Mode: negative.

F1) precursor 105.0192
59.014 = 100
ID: Ion formula probably C3H5O4-. Retention 13.8 min. CE 35.
Peaks: 59.014 C2H3O2- (CH2O2 lost)

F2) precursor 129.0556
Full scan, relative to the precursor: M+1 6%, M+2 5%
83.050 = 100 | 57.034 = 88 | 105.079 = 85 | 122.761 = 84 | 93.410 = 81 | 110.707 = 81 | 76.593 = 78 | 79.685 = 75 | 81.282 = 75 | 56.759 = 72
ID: The ion is C6H9O3-. Some main peaks are unassigned, so the spectrum may be mixed. Retention 13.8 min. CE 35.

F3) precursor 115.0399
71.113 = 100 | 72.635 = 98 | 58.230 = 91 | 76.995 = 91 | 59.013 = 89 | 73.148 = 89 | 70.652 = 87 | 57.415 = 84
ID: The ion is C5H7O3-. This scan alone may not settle the call. Some main peaks are unassigned, so the spectrum may be mixed. The spectrum may be mixed. Retention 13.8 min. CE 35.

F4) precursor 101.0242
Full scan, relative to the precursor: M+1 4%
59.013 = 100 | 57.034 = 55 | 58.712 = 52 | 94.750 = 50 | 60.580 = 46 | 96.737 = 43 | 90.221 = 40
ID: The ion is C4H5O3-. Some main peaks are unassigned, so the spectrum may be mixed. Retention 13.8 min. CE 35.

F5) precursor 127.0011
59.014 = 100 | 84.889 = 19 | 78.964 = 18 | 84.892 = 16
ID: Ion formula probably C3H4NaO4-. This ion alone may not settle the call. Retention 13.8 min. CE 35.
Peaks: 59.014 C2H3O2- (CHNaO2 lost)

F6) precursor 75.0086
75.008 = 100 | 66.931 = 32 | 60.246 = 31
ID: The ion is C2H3O3-. May be an in-source fragment. Retention 13.8 min. CE 35.

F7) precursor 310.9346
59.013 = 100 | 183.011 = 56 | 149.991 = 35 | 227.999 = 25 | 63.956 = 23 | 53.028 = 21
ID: Likely salt cluster ion: C4H10O9PK2-. This scan alone may not settle the call. The spectrum may be mixed. Retention 13.9 min. CE 35.

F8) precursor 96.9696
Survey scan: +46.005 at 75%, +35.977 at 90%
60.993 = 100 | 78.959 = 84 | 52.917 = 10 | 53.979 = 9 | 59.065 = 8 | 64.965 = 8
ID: Ion CH2ClO3-, likely [M-H]- of CH3ClO3; structure open. This scan alone may not settle the call. Retention 13.9 min. CE 35.
Peaks: 78.959 CClO2- (H2O lost); 60.993 CHO3- (HCl lost)
Chance of each structure: chloromethanetriol, OC(O)(O)Cl as [M-H]-, p=28%; Carbonic acid, O=C(O)O as [M+Cl]-, p=8%; not listed, p=64%

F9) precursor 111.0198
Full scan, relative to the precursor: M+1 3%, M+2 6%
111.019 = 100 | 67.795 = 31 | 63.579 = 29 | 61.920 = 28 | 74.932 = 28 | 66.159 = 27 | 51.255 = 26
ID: The ion is C4H3N2O2-. This scan alone may not settle the call. Some main peaks are unassigned, so the spectrum may be mixed. Retention 13.9 min. CE 35.

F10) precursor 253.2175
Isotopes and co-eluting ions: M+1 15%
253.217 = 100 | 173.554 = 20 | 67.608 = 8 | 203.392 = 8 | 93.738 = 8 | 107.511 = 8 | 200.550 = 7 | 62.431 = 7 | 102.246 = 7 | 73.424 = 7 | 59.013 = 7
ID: Ion formula probably C16H29O2-. This scan alone may not settle the call. Retention 13.9 min. CE 35.

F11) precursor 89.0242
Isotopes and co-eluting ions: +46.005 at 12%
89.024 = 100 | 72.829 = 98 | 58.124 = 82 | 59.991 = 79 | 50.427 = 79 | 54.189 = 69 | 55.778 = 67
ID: Ion formula probably C3H5O3-. This scan alone may not settle the call. Some main peaks are unassigned, so the spectrum may be mixed. Retention 13.9 min. CE 35.

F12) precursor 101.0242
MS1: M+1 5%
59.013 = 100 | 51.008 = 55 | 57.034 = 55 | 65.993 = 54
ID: Ion formula probably C4H5O3-. Retention 13.9 min. CE 35.
Peaks: 59.013 C2H3O2- (C2H2O lost); 57.034 C3H5O- (CO2 lost); 51.008 H3O3- (C4H2 lost)

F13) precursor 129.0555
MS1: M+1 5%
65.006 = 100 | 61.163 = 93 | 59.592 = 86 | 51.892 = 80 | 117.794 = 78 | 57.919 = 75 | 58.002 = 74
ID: Ion formula probably C6H9O3-. This scan alone may not settle the call. Some main peaks are unassigned, so the spectrum may be mixed. Retention 13.9 min. CE 35.

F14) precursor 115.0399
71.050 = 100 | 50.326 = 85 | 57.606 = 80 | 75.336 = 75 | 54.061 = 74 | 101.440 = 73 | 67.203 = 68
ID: The ion is C5H7O3-. This scan alone may not settle the call. Some main peaks are unassigned, so the spectrum may be mixed. The spectrum may be mixed. Retention 13.9 min. CE 35.

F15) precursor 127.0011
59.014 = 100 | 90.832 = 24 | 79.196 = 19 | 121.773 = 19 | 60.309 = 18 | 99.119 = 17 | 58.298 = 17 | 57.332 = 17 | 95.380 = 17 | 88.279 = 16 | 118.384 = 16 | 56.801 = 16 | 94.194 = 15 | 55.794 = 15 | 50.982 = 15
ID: Ion formula probably C3H4NaO4-. This ion alone may not settle the call. Some main peaks are unassigned, so the spectrum may be mixed. Retention 13.9 min. CE 35.

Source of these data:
Source: Vibrio cholerae
Instrument: Thermo Fusion Orbitrap
Method: hilic neg
Strain: N16961 background
Material: bacterial cells
Sample: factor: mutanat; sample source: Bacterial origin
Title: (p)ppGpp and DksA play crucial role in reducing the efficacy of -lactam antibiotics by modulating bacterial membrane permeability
